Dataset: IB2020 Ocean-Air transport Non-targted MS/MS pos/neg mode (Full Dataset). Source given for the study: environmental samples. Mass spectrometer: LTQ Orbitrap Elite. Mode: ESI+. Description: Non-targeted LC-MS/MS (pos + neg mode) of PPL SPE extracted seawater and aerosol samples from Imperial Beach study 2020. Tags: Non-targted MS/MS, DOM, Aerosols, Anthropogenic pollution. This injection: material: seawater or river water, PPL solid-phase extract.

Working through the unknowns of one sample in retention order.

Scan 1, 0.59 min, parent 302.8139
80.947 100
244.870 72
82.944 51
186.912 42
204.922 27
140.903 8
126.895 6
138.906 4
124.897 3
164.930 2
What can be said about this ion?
Reads as inorganic or metal-containing ion.

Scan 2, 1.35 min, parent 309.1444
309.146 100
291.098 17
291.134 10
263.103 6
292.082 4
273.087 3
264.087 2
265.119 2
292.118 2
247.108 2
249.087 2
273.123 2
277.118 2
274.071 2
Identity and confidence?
Precursor loses NH3 to 292.118, H2O to 291.134, C2H7N to 264.087, C2H6O to 263.103. No formula scored well. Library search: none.

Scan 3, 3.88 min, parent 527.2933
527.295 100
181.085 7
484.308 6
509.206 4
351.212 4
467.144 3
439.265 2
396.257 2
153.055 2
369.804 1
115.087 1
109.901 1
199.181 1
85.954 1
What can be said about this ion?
Low-mass fragments fit 115.087 C5H11N2O+. No formula scored well. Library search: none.

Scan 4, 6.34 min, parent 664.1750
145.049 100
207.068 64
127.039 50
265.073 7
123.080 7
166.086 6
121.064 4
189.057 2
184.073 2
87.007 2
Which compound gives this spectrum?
Low-mass fragments fit 145.049 C6H9O4+, 127.039 C6H7O3+, 123.080 C8H11O+. Candidate ion formulas, none certain: C36H30N3O8S+, score 0.16. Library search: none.

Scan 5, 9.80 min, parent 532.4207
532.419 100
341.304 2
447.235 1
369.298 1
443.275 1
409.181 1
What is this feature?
Ion formula probably C29H58NO7+.
Peak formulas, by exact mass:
532.419 C29H58NO7+ precursor
369.298 C22H41O4+
341.304 C21H41O3+

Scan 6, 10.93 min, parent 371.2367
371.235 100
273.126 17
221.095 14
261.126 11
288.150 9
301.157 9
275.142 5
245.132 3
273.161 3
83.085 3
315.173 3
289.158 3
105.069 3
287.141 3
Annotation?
Ion formula probably C27H31O+.
Peak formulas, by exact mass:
371.235 C27H31O+ precursor
315.173 C23H23O+ (C4H8 lost)
301.157 C22H21O+ (C5H10 lost)
289.158 C21H21O+ (C6H10 lost)
288.150 C21H20O+•
287.141 C21H19O+ (C6H12 lost)
275.142 C20H19O+ (C7H12 lost)
273.126 C20H17O+ (C7H14 lost)
261.126 C19H17O+
245.132 C19H17+
221.095 C16H13O+
105.069 C8H9+
83.085 C6H11+
